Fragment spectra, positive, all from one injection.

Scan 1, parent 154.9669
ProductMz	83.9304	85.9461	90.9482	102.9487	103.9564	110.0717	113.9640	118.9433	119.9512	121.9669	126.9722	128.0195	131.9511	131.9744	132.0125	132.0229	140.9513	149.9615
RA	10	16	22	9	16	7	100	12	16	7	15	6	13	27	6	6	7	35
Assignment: Likely inorganic or metal-containing ion. Elutes at 0.5 min.

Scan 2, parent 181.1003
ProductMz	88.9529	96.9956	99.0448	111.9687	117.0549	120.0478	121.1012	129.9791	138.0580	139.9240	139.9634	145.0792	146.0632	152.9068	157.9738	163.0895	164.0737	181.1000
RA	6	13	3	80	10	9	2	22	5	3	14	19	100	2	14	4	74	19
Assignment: Tentative composition C6H17N2O2S+. This spectrum alone may not be enough to confirm it. Elutes at 0.5 min.
Annotated peaks: 120.0478: C4H10NOS+ loss of C2H7NO | 138.0580: C4H12NO2S+ loss of C2H5N | 145.0792: C6H13N2S+ loss of 2 H2O | 146.0632: C6H12NOS+ loss of H2O + NH3 | 164.0737: C6H14NO2S+ loss of NH3 | 181.1000: precursor

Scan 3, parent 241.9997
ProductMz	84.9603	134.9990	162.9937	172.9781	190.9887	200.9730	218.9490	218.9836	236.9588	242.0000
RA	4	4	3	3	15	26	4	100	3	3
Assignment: Likely inorganic or metal-containing ion. Elutes at 0.5 min.

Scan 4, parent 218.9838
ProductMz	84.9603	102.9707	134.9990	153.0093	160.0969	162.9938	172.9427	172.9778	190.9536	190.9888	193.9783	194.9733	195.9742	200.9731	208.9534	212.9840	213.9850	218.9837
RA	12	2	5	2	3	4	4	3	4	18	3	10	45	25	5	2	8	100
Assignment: Likely inorganic or metal-containing ion. Elutes at 0.6 min.

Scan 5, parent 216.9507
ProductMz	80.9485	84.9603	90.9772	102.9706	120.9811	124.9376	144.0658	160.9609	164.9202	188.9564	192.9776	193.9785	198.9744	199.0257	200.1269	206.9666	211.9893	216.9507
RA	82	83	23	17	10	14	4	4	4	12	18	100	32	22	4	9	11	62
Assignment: Likely inorganic or metal-containing ion. Elutes at 0.6 min.

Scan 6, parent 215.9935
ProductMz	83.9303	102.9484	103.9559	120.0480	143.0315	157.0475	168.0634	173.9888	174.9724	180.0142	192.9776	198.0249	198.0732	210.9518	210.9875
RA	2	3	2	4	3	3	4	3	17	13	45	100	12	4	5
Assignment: Likely inorganic or metal-containing ion. A better scan would help confirm this. Elutes at 0.6 min.

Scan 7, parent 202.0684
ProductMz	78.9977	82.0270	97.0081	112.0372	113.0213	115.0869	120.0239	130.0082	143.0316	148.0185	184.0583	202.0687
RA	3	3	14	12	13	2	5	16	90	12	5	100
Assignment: [M+Na]+ of C6H13NO5; best candidate, uncertain: Glucosamine, NC1C(O)OC(CO)C(O)C1O. Class: Organooxygen compounds. Elutes at 0.6 min.
Annotated peaks: 112.0372: C3H7NNaO2+ loss of C3H6O3 | 113.0213: C3H6NaO3+ loss of C3H7NO2 | 143.0316: C4H8NaO4+ loss of C2H5NO | 184.0583: C6H11NNaO4+ loss of H2O | 202.0687: precursor
Chance of each structure for C6H13NO5 [M+Na]+: Glucosamine, NC1C(O)OC(CO)C(O)C1O (59%) | 2-amino-3,4,5,6-tetrahydroxyhexanal, NC(C=O)C(O)C(O)C(O)CO (10%) | something else (31%)

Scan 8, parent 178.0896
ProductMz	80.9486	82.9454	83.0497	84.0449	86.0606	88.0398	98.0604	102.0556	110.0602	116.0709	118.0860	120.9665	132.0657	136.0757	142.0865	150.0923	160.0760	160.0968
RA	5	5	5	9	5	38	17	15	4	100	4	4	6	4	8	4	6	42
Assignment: Tentative composition C7H16NO2S+. Elutes at 0.6 min.
Annotated peaks: 83.0497: C5H7O+ loss of C2H9NOS | 84.0449: C4H6NO+ loss of C3H10OS | 86.0606: C4H8NO+ loss of C3H8OS | 88.0398: C3H6NO2+ loss of C4H10S | 98.0604: C5H8NO+ loss of C2H8OS | 102.0556: C4H8NO2+ loss of C3H8S | 110.0602: C6H8NO+ loss of CH8OS | 116.0709: C5H10NO2+ loss of C2H6S | 118.0860: C5H12NO2+ loss of C2H4S | 142.0865: C7H12NO2+ loss of H4S

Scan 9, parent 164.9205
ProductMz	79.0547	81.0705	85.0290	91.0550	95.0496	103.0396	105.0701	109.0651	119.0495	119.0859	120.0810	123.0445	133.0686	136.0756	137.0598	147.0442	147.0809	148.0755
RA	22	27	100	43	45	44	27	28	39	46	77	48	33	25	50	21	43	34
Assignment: No confident match or formula. Elutes at 0.6 min.

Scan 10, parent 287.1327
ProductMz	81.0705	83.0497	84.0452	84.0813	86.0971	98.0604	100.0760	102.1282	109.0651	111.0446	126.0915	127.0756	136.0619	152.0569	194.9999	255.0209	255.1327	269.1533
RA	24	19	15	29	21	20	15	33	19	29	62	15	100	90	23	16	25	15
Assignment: Fragments with one fitting formula: 136.0619 C5H6N5+, 127.0756 C7H11O2+, 111.0446 C6H7O2+, 109.0651 C7H9O+, 100.0760 C5H10NO+, 98.0604 C5H8NO+, 86.0971 C5H12N+, 84.0813 C5H10N+, 84.0452 C4H6NO+, 83.0497 C5H7O+, 81.0705 C6H9+. Elutes at 0.6 min.

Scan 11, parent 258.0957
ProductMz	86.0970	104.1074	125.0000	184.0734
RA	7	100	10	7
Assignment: Fragments with one fitting formula: 104.1074 C5H14NO+, 86.0970 C5H12N+. Elutes at 0.6 min.

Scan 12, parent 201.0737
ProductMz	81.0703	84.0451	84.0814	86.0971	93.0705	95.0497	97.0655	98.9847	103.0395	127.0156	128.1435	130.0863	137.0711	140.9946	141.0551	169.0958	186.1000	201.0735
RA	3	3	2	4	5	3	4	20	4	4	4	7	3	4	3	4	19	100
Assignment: Fragments with one fitting formula: 137.0711 C7H9N2O+, 103.0395 C4H7O3+, 84.0451 C4H6NO+. Elutes at 0.6 min.

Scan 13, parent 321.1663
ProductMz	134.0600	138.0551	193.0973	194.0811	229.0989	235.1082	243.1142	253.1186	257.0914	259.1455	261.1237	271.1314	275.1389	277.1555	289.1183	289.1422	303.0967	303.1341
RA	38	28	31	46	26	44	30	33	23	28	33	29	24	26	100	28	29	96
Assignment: Tentative composition C13H25N2O7+. This ion alone may not settle the call. Elutes at 0.6 min.

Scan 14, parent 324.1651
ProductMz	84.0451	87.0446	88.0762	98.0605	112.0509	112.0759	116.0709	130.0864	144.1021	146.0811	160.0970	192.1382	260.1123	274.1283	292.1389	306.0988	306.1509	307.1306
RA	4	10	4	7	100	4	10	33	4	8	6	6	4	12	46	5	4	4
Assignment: The ion is C13H26NO8+. A better scan would help confirm this. Elutes at 0.6 min.

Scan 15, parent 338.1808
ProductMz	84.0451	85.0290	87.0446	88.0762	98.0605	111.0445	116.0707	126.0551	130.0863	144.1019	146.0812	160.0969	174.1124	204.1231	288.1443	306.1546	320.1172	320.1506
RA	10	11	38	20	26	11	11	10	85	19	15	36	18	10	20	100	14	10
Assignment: Likely formula C14H27NO8 ([M+H]+, ion C14H28NO8+). Class: Organooxygen compounds. Elutes at 0.6 min.
Annotated peaks: 84.0451: C4H6NO+ | 85.0290: C4H5O2+ | 87.0446: C4H7O2+ | 88.0762: C4H10NO+ | 98.0605: C5H8NO+ | 111.0445: C6H7O2+ | 116.0707: C5H10NO2+ | 126.0551: C6H8NO2+ | 130.0863: C6H12NO2+ | 144.1019: C7H14NO2+ | 146.0812: C6H12NO3+ | 160.0969: C7H14NO3+ | 174.1124: C8H16NO3+ | 204.1231: C9H18NO4+ | 288.1443: C13H22NO6+ loss of CH6O2

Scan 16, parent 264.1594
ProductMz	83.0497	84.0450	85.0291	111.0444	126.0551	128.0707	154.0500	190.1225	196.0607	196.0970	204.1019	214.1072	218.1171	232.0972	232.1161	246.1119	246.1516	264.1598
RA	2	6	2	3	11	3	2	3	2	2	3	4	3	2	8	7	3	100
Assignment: Tentative composition C15H22NO3+. Elutes at 0.6 min.
Annotated peaks: 83.0497: C5H7O+ | 84.0450: C4H6NO+ | 85.0291: C4H5O2+ | 111.0444: C6H7O2+ | 126.0551: C6H8NO2+ | 128.0707: C6H10NO2+ | 154.0500: C7H8NO3+ | 190.1225: C12H16NO+ loss of C3H6O2 | 196.0970: C10H14NO3+ loss of C5H8 | 204.1019: C12H14NO2+ loss of C3H8O | 264.1598: precursor

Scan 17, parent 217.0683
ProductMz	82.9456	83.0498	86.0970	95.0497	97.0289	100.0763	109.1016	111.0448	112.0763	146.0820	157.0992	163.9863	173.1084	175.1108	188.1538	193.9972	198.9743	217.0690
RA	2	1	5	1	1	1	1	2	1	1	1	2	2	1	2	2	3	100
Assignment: Fragments with one fitting formula: 112.0763 C6H10NO+. Elutes at 0.7 min.

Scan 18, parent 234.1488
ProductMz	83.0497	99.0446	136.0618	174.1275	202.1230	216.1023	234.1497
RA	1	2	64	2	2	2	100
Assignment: Tentative composition C14H20NO2+. Elutes at 0.7 min.

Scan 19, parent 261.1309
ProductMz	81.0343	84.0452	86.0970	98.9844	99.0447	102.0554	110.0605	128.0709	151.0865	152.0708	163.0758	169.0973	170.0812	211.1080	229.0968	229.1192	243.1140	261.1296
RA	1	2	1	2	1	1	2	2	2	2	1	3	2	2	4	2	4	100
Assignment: Fragments with one fitting formula: 169.0973 C8H13N2O2+, 152.0708 C8H10NO2+, 128.0709 C6H10NO2+, 110.0605 C6H8NO+, 102.0554 C4H8NO2+, 86.0970 C5H12N+, 81.0343 C5H5O+. Elutes at 0.7 min.

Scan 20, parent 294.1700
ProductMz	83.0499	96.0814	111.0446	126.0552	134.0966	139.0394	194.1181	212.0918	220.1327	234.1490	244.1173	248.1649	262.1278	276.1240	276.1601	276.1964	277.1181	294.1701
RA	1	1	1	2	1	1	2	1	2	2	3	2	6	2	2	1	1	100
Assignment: Tentative composition C16H24NO4+. Elutes at 0.7 min.
Annotated peaks: 83.0499: C5H7O+ | 96.0814: C6H10N+ | 111.0446: C6H7O2+ | 126.0552: C6H8NO2+ | 134.0966: C9H12N+ | 139.0394: C7H7O3+ | 194.1181: C11H16NO2+ | 212.0918: C10H14NO4+ loss of C6H10 | 234.1490: C14H20NO2+ loss of C2H4O2 | 248.1649: C15H22NO2+ loss of CH2O2 | 276.1601: C16H22NO3+ loss of H2O | 294.1701: precursor

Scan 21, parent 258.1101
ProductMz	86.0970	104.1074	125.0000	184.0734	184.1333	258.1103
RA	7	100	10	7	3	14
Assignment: Formula candidates: C8H21NO6P+, score 0.76; C10H21KNO4+, score 0.12. Under C8H21NO6P+: peaks explained: 184.0734 C5H15NO4P+, 125.0000 C2H6O4P+, 104.1074 C5H14NO+, 86.0970 C5H12N+. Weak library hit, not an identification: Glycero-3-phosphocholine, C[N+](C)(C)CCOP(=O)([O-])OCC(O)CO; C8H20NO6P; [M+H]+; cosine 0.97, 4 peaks. Elutes at 0.7 min.

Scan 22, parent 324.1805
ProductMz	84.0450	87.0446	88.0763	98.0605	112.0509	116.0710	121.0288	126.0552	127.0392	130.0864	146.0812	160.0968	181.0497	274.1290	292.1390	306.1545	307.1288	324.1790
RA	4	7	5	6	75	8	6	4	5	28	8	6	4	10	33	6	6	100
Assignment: Fragments with one fitting formula: 146.0812 C6H12NO3+, 130.0864 C6H12NO2+, 127.0392 C6H7O3+, 126.0552 C6H8NO2+, 116.0710 C5H10NO2+, 112.0509 C4H6N3O+, 98.0605 C5H8NO+, 88.0763 C4H10NO+, 87.0446 C4H7O2+, 84.0450 C4H6NO+. Elutes at 0.7 min.

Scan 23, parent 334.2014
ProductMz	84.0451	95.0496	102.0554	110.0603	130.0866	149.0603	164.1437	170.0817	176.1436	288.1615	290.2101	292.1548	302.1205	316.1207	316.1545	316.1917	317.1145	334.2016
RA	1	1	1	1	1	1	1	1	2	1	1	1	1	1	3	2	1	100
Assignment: Tentative composition C19H28NO4+. Elutes at 0.7 min.
Annotated peaks: 84.0451: C4H6NO+ | 95.0496: C6H7O+ | 102.0554: C4H8NO2+ | 110.0603: C6H8NO+ | 130.0866: C6H12NO2+ | 149.0603: C9H9O2+ | 164.1437: C11H18N+ | 170.0817: C8H12NO3+ | 176.1436: C12H18N+ | 292.1548: C16H22NO4+ loss of C3H6 | 316.1917: C19H26NO3+ loss of H2O | 334.2016: precursor

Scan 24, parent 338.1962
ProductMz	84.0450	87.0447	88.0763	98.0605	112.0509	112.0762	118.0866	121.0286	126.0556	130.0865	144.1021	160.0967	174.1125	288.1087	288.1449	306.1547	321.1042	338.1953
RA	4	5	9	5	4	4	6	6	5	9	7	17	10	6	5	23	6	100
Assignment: Fragments with one fitting formula: 144.1021 C7H14NO2+, 130.0865 C6H12NO2+, 126.0556 C6H8NO2+, 118.0866 C5H12NO2+, 112.0762 C6H10NO+, 112.0509 C4H6N3O+, 98.0605 C5H8NO+, 88.0763 C4H10NO+, 87.0447 C4H7O2+, 84.0450 C4H6NO+. Elutes at 0.7 min.

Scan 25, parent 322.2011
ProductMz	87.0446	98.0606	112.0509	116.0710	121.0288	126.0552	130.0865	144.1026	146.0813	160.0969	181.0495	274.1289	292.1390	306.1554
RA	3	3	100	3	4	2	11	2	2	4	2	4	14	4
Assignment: Tentative composition C18H28NO4+. Elutes at 0.7 min.

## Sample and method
Source given for the study: environmental samples
MS platform: Q Exactive
Preparation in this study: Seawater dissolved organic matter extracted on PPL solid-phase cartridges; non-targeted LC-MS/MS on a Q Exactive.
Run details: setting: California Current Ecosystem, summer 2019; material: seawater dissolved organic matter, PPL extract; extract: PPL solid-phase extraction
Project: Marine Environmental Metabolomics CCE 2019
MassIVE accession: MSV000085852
